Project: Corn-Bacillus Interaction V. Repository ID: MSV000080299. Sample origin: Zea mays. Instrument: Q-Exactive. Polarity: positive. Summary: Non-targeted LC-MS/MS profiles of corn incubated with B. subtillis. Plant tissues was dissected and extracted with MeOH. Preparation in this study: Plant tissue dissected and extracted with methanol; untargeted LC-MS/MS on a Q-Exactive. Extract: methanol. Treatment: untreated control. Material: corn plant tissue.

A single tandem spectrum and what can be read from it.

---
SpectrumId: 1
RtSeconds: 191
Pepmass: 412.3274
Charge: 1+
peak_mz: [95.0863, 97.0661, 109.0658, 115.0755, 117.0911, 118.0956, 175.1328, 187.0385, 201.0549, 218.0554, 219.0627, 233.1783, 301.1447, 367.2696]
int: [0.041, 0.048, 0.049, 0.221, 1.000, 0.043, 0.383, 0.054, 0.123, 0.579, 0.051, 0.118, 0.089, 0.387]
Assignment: C20H46NO7+; most likely C20H42O7 as [M+NH4]+. No structure assigned. Likely class: Organooxygen compounds. A better scan would help confirm this. Estimated probability 0.89.
Peak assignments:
- 367.2696: C18H39O7+ (loss of C2H7N)
- 175.1328: C9H19O3+
- 117.0911: C6H13O2+
- 115.0755: C6H11O2+
- 109.0658: C7H9O+
- 95.0863: C7H11+
Structure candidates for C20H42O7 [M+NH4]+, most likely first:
- CCOCC(C)OCC(C)OCC(C)OCC(C)OCC(C)OCC(C)O 30%
- CCOC(C)COC(C)COC(C)COC(C)COC(C)COC(C)CO 20%
- none of these 50%
